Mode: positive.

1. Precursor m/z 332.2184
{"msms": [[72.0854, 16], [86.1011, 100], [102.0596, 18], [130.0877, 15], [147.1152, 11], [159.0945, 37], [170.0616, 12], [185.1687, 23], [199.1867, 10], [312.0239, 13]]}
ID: Ion formula C15H30N3O5+; adduct and structure open. This scan alone may not settle the call. Some main peaks are unassigned, so the spectrum may be mixed. Retention 2.2 min.

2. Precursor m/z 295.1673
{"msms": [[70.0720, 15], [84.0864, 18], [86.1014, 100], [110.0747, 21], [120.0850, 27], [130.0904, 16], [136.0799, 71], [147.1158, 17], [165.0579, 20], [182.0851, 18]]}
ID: Tentative composition C15H23N2O4+. This scan alone may not settle the call. Some main peaks are unassigned, so the spectrum may be mixed. Retention 2.4 min.

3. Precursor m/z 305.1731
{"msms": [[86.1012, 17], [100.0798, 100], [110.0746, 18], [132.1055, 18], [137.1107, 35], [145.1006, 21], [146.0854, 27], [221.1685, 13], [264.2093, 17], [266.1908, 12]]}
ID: Tentative composition C13H25N2O6+. This scan alone may not settle the call. Some main peaks are unassigned, so the spectrum may be mixed. Retention 2.4 min.

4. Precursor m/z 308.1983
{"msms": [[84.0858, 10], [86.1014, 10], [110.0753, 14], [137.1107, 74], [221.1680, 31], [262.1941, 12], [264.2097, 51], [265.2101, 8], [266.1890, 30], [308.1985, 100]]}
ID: Likely formula C16H25N3O3 ([M+H]+, ion C16H26N3O3+). This scan alone may not settle the call. Retention 2.5 min.
Annotated peaks: 308.1985: C16H26N3O3+ precursor; 266.1890: C14H24N3O2+ (C2H2O lost); 264.2097: C15H26N3O+ (CO2 lost); 262.1941: C15H24N3O+ (CH2O2 lost); 221.1680: C13H21N2O+ (C3H5NO2 lost)

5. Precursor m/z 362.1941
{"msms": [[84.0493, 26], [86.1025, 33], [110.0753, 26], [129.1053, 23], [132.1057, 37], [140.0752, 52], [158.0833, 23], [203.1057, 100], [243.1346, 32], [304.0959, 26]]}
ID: Likely formula C15H27N3O7 ([M+H]+, ion C15H28N3O7+). Retention 2.5 min.

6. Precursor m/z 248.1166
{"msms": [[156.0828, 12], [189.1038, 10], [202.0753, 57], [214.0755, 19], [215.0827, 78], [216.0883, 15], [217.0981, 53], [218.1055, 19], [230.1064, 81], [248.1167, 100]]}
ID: Neutral losses: H2O to 230.1064, C2H6O to 202.0753. Retention 2.5 min.

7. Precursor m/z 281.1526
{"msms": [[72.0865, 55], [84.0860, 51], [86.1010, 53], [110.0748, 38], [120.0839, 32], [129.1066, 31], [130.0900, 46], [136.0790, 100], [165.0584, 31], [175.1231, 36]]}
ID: Tentative composition C14H21N2O4+. This scan alone may not settle the call. Some main peaks are unassigned, so the spectrum may be mixed. Retention 2.6 min.

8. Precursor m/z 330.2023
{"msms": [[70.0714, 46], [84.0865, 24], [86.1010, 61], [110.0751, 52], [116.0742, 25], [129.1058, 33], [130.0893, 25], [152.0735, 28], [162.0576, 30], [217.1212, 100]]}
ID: Likely formula C15H27N3O5 ([M+H]+, ion C15H28N3O5+). Some main peaks are unassigned, so the spectrum may be mixed. Retention 2.6 min.

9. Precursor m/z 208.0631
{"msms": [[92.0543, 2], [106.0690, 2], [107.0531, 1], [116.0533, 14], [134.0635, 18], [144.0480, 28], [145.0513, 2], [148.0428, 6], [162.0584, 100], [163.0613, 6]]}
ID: Likely formula C7H13NO4S ([M+H]+, ion C7H14NO4S+). Retention 2.6 min.

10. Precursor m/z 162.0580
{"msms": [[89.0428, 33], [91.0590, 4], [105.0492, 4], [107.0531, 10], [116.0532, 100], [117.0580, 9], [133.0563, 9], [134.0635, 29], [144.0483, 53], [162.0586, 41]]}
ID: Likely formula C6H11NO2S ([M+H]+, ion C6H12NO2S+). This scan alone may not settle the call. Retention 2.6 min.
Annotated peaks: 162.0586: C6H12NO2S+ precursor; 144.0483: C6H10NOS+ (H2O lost); 134.0635: C5H12NOS+ (CO lost); 116.0532: C5H10NS+ (CH2O2 lost); 107.0531: C4H11OS+ (C2HNO lost); 89.0428: C4H9S+ (C2H3NO2 lost)

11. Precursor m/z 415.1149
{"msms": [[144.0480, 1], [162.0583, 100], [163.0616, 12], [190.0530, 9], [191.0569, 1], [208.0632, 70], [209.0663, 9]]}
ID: Ion formula C20H19N2O8+; adduct and structure open. Some main peaks are unassigned, so the spectrum may be mixed. Retention 2.7 min.

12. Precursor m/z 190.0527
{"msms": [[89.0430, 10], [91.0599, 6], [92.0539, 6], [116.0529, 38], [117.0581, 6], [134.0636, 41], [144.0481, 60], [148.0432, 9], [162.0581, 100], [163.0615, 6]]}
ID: Reads as metal adduct ion. Retention 2.7 min.

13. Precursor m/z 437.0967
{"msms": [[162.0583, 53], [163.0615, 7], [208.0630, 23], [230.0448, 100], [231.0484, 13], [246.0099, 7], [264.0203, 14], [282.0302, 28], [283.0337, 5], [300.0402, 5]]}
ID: Tentative composition C20H18N2NaO8+. Retention 2.7 min.
Annotated peaks: 230.0448: C10H9NNaO4+; 208.0630: C10H10NO4+

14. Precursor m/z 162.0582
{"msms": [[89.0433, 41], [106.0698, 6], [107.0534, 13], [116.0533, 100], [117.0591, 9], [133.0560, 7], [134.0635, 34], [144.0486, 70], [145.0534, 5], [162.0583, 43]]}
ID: Tentative composition C6H12NO2S+. This scan alone may not settle the call. Retention 2.7 min.
Annotated peaks: 162.0583: C6H12NO2S+ precursor; 144.0486: C6H10NOS+ (H2O lost); 134.0635: C5H12NOS+ (CO lost); 116.0533: C5H10NS+ (CH2O2 lost); 107.0534: C4H11OS+ (C2HNO lost); 106.0698: C4H12NS+ (C2O2 lost); 89.0433: C4H9S+ (C2H3NO2 lost)

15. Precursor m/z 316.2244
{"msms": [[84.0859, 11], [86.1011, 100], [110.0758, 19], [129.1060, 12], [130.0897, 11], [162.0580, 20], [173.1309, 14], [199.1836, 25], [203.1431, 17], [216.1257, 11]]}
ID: Tentative composition C15H30N3O4+. This scan alone may not settle the call. Some main peaks are unassigned, so the spectrum may be mixed. Retention 2.7 min.

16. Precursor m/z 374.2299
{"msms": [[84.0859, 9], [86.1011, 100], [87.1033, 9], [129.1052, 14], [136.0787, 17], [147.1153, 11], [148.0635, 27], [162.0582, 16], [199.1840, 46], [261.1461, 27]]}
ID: Tentative composition C17H32N3O6+. This scan alone may not settle the call. Some main peaks are unassigned, so the spectrum may be mixed. Retention 2.7 min.

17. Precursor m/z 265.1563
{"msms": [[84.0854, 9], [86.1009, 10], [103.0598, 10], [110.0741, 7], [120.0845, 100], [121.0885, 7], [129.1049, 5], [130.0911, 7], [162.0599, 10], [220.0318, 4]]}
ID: Likely formula C14H20N2O3 ([M+H]+, ion C14H21N2O3+). Some main peaks are unassigned, so the spectrum may be mixed. Retention 2.7 min.

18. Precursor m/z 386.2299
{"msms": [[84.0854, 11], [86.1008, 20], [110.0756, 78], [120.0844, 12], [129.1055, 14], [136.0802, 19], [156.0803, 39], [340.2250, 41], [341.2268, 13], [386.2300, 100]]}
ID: Tentative composition C18H32N3O6+. This scan alone may not settle the call. Retention 2.8 min.

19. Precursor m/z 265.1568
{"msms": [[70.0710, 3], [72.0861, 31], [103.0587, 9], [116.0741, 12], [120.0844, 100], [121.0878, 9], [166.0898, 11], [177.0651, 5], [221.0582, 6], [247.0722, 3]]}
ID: Likely formula C14H20N2O3 ([M+H]+, ion C14H21N2O3+). Some main peaks are unassigned, so the spectrum may be mixed. Retention 2.8 min.

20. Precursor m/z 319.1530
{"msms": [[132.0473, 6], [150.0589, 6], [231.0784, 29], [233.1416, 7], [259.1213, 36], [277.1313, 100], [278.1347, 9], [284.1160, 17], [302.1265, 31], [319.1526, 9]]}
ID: Tentative composition C14H19N6O3+. This scan alone may not settle the call. Retention 2.9 min.
Annotated peaks: 319.1526: C14H19N6O3+ precursor; 302.1265: C14H16N5O3+ (NH3 lost); 284.1160: C14H14N5O2+ (H2O + NH3 lost); 277.1313: C13H17N4O3+ (CH2N2 lost); 259.1213: C13H15N4O2+ (CH4N2O lost); 233.1416: C12H17N4O+ (C2H2N2O2 lost); 231.0784: C12H11N2O3+ (C2H8N4 lost)

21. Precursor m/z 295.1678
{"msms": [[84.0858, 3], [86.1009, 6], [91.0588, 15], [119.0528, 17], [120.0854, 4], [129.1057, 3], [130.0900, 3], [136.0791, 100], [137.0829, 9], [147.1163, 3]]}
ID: Tentative composition C15H23N2O4+. This scan alone may not settle the call. Some main peaks are unassigned, so the spectrum may be mixed. Retention 2.9 min.

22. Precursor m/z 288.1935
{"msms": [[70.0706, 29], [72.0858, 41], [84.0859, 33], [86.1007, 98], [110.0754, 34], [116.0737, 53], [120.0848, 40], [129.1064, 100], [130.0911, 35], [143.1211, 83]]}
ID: Tentative composition C13H26N3O4+. This scan alone may not settle the call. Some main peaks are unassigned, so the spectrum may be mixed. Retention 2.9 min.

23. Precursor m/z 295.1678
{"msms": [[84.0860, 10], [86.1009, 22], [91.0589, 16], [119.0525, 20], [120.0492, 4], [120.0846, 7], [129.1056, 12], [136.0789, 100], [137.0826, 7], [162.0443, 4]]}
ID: Tentative composition C15H23N2O4+. This scan alone may not settle the call. Some main peaks are unassigned, so the spectrum may be mixed. Retention 2.9 min.

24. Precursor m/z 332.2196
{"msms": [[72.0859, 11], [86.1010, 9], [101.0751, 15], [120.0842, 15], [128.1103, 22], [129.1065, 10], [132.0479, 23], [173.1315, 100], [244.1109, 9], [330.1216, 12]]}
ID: Tentative composition C15H30N3O5+. This scan alone may not settle the call. Retention 2.9 min.
Chance of each structure for C15H29N3O5 [M+H]+: Ser-Ile-Ile, CCC(C)C(NC(=O)C(NC(=O)C(N)CO)C(C)CC)C(=O)O: 0.15; Ser-Ile-Leu, CCC(C)C(NC(=O)C(N)CO)C(=O)NC(CC(C)C)C(=O)O: 0.07; Thr-Val-Leu, CC(C)CC(NC(=O)C(NC(=O)C(N)C(C)O)C(C)C)C(=O)O: 0.05; Ser-Leu-Ile, CCC(C)C(NC(=O)C(CC(C)C)NC(=O)C(N)CO)C(=O)O: 0.04; Ser-Leu-Leu, CC(C)CC(NC(=O)C(CC(C)C)NC(=O)C(N)CO)C(=O)O: 0.03; other: 0.66
Annotated peaks: 173.1315: C8H17N2O2+

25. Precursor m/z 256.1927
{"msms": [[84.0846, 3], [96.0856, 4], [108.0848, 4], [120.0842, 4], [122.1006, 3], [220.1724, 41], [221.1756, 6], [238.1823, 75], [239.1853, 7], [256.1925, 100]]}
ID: Likely formula C14H25NO3 ([M+H]+, ion C14H26NO3+). This scan alone may not settle the call. Retention 3.0 min.
Annotated peaks: 256.1925: C14H26NO3+ precursor; 238.1823: C14H24NO2+ (H2O lost); 220.1724: C14H22NO+ (2 H2O lost)

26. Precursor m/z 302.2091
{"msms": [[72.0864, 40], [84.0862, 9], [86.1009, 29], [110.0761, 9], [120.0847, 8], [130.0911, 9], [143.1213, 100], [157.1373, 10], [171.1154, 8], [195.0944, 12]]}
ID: Tentative composition C14H28N3O4+. This scan alone may not settle the call. Some main peaks are unassigned, so the spectrum may be mixed. Retention 3.0 min.

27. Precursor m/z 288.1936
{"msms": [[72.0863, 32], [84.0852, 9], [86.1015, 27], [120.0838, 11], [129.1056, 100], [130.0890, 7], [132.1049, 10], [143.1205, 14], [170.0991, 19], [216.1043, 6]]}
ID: Likely formula C13H25N3O4 ([M+H]+, ion C13H26N3O4+). Some main peaks are unassigned, so the spectrum may be mixed. Retention 3.0 min.

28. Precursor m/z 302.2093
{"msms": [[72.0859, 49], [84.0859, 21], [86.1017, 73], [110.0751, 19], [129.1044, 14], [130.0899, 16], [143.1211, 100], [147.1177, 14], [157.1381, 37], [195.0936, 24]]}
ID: Tentative composition C14H28N3O4+. This scan alone may not settle the call. Some main peaks are unassigned, so the spectrum may be mixed. Retention 3.0 min.

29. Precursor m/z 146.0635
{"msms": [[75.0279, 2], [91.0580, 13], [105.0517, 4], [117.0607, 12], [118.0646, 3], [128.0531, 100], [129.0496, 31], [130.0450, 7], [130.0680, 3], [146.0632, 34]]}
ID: Likely formula C6H11NOS ([M+H]+, ion C6H12NOS+). This scan alone may not settle the call. Retention 3.0 min.
Annotated peaks: 146.0632: C6H12NOS+ precursor; 128.0531: C6H10NS+ (H2O lost); 91.0580: C4H11S+ (C2HNO lost)

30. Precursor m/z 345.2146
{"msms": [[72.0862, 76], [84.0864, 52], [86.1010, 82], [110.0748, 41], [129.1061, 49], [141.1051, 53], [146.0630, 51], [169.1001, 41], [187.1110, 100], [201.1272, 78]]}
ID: Ion formula C15H29N4O5+; adduct and structure open. This scan alone may not settle the call. Some main peaks are unassigned, so the spectrum may be mixed. Retention 3.0 min.

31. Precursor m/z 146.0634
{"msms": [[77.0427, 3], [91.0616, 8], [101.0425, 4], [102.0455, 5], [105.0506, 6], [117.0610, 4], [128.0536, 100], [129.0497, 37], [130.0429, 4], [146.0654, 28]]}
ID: Likely formula C6H11NOS ([M+H]+, ion C6H12NOS+). This scan alone may not settle the call. Retention 3.1 min.
Annotated peaks: 146.0654: C6H12NOS+ precursor; 128.0536: C6H10NS+ (H2O lost)

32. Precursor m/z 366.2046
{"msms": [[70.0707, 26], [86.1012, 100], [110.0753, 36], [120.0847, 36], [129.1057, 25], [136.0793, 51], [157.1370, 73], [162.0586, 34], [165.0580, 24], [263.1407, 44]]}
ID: Tentative composition C18H28N3O5+. This scan alone may not settle the call. Some main peaks are unassigned, so the spectrum may be mixed. Retention 3.1 min.

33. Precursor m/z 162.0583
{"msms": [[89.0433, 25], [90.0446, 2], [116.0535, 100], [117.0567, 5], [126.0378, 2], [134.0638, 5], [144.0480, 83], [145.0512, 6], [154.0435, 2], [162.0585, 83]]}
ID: Ion formula C6H12NO2S+; adduct and structure open. This scan alone may not settle the call. Retention 3.1 min.
Annotated peaks: 162.0585: C6H12NO2S+ precursor; 144.0480: C6H10NOS+ (H2O lost); 134.0638: C5H12NOS+ (CO lost); 116.0535: C5H10NS+ (CH2O2 lost); 89.0433: C4H9S+ (C2H3NO2 lost)

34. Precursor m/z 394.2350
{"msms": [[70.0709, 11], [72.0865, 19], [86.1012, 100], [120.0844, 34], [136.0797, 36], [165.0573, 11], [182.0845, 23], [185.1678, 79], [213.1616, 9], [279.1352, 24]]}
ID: Tentative composition C20H32N3O5+. This scan alone may not settle the call. Some main peaks are unassigned, so the spectrum may be mixed. Retention 3.1 min.

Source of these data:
Organism or sample type: Mus musculus
Instrument: impact
Extract: 50% methanol
Health: Chagas disease (infected)
Latitude and longitude as deposited: 32.84 N, 117.26 W
Material: feces
Method: LC-MS C18 positive ESI, maXis Impact
Time: day 28 post-infection
Treatment: Trypanosoma cruzi infection (CL+Luc)
Infection phase: post
